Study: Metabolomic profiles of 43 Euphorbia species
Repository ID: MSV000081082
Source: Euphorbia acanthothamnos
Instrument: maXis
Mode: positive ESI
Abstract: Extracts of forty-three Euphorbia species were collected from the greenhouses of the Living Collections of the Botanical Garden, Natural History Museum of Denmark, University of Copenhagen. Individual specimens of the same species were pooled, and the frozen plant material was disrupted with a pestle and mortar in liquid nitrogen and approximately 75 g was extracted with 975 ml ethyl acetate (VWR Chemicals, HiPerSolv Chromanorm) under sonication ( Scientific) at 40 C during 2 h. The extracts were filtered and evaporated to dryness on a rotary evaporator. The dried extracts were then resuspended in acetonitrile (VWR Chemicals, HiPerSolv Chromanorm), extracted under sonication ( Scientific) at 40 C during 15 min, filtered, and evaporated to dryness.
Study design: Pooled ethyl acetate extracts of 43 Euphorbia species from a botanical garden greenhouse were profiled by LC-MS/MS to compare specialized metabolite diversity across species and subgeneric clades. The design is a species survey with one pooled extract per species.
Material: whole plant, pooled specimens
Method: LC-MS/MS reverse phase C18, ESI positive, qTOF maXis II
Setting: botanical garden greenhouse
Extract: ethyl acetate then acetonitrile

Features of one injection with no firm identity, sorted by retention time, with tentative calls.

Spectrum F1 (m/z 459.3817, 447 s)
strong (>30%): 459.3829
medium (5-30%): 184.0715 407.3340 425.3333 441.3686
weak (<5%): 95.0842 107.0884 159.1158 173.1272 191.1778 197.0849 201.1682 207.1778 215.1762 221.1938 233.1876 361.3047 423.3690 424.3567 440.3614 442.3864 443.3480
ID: Precursor loses H2O to 441.3686. Low-mass fragments fit 159.1158 C12H15+, 95.0842 C7H11+. Formula: undetermined. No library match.

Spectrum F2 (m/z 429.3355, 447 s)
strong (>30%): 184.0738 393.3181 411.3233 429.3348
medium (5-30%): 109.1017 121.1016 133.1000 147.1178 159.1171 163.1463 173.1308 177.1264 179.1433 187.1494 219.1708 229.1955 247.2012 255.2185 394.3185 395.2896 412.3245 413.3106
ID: Precursor loses H2O to 411.3233. Low-mass fragments fit 173.1308 C13H17+, 163.1463 C12H19+, 133.1000 C10H13+. Formula: undetermined. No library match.

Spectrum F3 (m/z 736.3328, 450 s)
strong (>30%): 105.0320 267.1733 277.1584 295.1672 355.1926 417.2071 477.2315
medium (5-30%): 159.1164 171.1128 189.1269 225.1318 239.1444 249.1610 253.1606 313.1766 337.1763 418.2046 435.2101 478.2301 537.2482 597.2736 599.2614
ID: Tentative composition C40H50NO12+. Confidence 0.59.
Peaks: 105.0320: C7H5O+; 159.1164: C12H15+; 189.1269: C13H17O+; 225.1318: C9H21O6+; 267.1733: C19H23O+; 295.1672: C20H23O2+; 313.1766: C20H25O3+; 337.1763: C22H25O3+; 355.1926: C15H31O9+; 417.2071: C30H27NO+•; 418.2046: C19H32NO9+; 477.2315: C22H37O11+; 478.2301: C29H34O6+•; 537.2482: C34H35NO5+•; 597.2736: C29H43NO12+•; 599.2614: C36H39O8+

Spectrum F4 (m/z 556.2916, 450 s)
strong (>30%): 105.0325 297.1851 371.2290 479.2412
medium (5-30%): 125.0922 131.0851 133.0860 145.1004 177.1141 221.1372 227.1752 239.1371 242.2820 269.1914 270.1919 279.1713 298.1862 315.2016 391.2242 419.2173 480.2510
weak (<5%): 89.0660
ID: Low-mass fragments fit 145.1004 C11H13+, 131.0851 C10H11+. Formula: undetermined. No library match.

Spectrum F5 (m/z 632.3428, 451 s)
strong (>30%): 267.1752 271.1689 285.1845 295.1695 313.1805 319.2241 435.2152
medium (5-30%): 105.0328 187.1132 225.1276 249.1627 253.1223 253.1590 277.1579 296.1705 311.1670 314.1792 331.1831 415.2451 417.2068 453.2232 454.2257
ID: Tentative composition C34H50NO10+. This spectrum alone may not be enough to confirm it.

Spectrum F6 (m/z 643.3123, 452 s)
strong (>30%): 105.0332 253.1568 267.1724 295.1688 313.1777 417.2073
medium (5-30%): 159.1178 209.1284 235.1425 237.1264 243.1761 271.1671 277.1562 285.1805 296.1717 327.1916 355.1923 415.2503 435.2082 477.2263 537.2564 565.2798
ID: Likely formula C35H46O11 ([M+H]+, ion C35H47O11+). Confidence 0.81.
Peaks: 105.0332: C7H5O+; 237.1264: C17H17O+; 253.1568: C18H21O+; 267.1724: C19H23O+; 271.1671: C18H23O2+; 277.1562: C20H21O+; 313.1777: C20H25O3+; 417.2073: C20H33O9+; 477.2263: C29H33O6+

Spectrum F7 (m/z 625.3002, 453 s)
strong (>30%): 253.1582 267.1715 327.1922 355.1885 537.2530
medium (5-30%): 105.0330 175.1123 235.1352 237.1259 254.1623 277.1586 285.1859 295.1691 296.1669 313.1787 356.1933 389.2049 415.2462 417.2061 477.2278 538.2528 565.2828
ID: Tentative composition C35H45O10+. This ion alone may not settle the call. Confidence 0.82.
Peaks: 105.0330: C7H5O+; 237.1259: C17H17O+; 253.1582: C18H21O+; 267.1715: C19H23O+; 313.1787: C20H25O3+; 327.1922: C21H27O3+; 355.1885: C22H27O4+; 415.2462: C25H35O5+

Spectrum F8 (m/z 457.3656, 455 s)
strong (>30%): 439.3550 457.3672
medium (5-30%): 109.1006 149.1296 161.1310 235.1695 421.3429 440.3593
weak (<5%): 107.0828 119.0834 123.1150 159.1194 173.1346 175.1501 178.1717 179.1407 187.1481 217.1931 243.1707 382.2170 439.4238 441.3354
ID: Precursor loses 2 H2O to 421.3429. Candidate ion formulas, none certain: C30H49O3+, score 0.92. The first would be C30H48O3 as [M+H]+. Assuming C30H49O3+: main product ions: 439.3550 C30H47O2+, 421.3429 C30H45O+, 109.1006 C8H13+. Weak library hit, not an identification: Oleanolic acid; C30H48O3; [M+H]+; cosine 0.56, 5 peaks.

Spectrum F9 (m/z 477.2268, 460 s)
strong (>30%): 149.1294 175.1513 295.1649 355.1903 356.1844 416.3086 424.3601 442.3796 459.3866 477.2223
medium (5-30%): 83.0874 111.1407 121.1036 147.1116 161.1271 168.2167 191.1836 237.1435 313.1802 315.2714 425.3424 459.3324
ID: Low-mass fragments fit 147.1116 C6H15N2O2+. Formula: undetermined. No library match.

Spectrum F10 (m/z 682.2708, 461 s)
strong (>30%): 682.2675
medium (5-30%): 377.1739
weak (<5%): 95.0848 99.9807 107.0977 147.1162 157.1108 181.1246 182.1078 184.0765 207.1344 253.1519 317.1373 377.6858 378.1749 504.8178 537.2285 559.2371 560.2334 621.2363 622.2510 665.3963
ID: Low-mass fragments fit 147.1162 C11H15+, 95.0848 C7H11+. Formula: undetermined. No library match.

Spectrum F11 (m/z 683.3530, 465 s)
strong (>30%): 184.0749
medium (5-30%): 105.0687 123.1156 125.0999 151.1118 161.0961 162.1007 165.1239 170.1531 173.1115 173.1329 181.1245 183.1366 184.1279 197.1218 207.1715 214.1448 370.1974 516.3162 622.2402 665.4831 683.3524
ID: Low-mass fragments fit 170.1531 C10H20NO+, 123.1156 C9H15+, 105.0687 C8H9+. Formula: undetermined. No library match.

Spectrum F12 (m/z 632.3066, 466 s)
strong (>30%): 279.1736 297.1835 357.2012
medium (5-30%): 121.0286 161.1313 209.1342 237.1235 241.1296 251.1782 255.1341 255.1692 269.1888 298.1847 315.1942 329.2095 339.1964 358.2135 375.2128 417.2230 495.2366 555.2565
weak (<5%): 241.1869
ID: Tentative composition C33H46NO11+. Likely class: Prenol lipids. Confidence 0.81.
Peaks: 251.1782: C19H23+; 269.1888: C19H25O+; 279.1736: C20H23O+; 297.1835: C20H25O2+; 315.1942: C20H27O3+; 329.2095: C21H29O3+; 358.2135: C25H28NO+; 375.2128: C22H31O5+; 417.2230: C24H33O6+; 555.2565: C31H39O9+

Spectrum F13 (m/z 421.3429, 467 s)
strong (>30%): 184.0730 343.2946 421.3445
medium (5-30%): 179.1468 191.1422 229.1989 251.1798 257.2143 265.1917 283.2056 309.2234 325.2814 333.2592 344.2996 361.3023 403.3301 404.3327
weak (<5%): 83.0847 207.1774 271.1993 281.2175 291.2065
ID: Precursor loses H2O to 403.3301, C6H6 to 343.2946. Low-mass fragments fit 83.0847 C6H11+. Formula: undetermined. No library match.

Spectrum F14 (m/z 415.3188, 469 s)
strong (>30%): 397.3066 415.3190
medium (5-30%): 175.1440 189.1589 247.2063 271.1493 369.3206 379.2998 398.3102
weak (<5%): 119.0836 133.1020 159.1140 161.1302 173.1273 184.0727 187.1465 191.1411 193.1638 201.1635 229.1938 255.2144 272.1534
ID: Composition C27H43O3+; not identified further. A better scan would help confirm this.

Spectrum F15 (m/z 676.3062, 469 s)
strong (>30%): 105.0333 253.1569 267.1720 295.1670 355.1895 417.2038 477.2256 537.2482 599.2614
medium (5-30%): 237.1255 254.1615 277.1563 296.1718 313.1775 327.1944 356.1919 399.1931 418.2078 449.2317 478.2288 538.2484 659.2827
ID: Candidate ion formulas, none certain: C36H47NNaO10+, score 0.14. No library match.

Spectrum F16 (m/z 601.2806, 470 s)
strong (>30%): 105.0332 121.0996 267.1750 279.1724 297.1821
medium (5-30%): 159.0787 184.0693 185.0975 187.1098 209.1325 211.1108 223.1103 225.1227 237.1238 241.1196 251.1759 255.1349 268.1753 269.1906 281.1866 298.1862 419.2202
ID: Formula: undetermined. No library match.

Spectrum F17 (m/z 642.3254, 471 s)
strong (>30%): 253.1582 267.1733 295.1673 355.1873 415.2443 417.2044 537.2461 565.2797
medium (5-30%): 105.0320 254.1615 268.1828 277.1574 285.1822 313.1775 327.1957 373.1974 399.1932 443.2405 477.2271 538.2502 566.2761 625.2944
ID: Tentative composition C35H48NO10+. Confidence 0.84.
Peaks: 105.0320: C7H5O+; 253.1582: C18H21O+; 267.1733: C19H23O+; 277.1574: C20H21O+; 285.1822: C19H25O2+; 295.1673: C20H23O2+; 313.1775: C20H25O3+; 327.1957: C24H25N+•; 355.1873: C22H27O4+; 373.1974: C22H29O5+; 415.2443: C25H35O5+; 417.2044: C27H29O4+; 443.2405: C26H35O6+; 477.2271: C32H31NO3+•; 537.2461: C31H37O8+; 625.2944: C35H45O10+

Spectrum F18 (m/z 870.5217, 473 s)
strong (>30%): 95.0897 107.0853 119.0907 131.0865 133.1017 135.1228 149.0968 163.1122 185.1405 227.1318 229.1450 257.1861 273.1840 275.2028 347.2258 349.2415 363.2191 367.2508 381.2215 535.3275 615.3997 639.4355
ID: Low-mass fragments fit 107.0853 C8H11+. Formula: undetermined. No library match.

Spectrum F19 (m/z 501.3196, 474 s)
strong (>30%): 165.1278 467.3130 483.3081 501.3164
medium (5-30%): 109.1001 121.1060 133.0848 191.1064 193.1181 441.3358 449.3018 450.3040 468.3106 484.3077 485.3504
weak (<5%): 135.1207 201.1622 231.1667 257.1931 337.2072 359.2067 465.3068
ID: Precursor loses H2O to 483.3081. Low-mass fragments fit 109.1001 C8H13+. Formula: undetermined. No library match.

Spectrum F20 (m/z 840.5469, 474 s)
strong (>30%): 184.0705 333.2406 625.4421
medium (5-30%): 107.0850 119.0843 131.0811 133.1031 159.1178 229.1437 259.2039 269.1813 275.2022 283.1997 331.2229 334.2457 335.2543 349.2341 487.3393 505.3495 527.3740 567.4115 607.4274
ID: Low-mass fragments fit 131.0811 C5H11N2O2+, 119.0843 C9H11+, 107.0850 C8H11+. Formula: undetermined. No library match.

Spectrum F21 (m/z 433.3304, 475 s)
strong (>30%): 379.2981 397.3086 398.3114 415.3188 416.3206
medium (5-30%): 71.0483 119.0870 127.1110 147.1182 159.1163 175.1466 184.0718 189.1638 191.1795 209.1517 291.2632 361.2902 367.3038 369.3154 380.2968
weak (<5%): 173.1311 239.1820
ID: Tentative composition C27H45O4+. This ion alone may not settle the call. Confidence 0.90.
Peaks: 71.0483: C4H7O+; 127.1110: C8H15O+; 159.1163: C12H15+; 173.1311: C13H17+; 175.1466: C13H19+; 184.0718: C9H12O4+•; 209.1517: C13H21O2+; 379.2981: C27H39O+; 397.3086: C27H41O2+; 415.3188: C27H43O3+

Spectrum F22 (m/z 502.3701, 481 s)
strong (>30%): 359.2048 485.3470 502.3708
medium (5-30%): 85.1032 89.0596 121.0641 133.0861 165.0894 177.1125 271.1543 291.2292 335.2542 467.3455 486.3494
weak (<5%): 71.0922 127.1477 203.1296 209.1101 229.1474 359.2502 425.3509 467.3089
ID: Low-mass fragments fit 121.0641 C8H9O+, 89.0596 C4H9O2+. Often a marker: 89.0596 (polyethylene glycol unit); isomers are possible. Formula: undetermined. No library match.
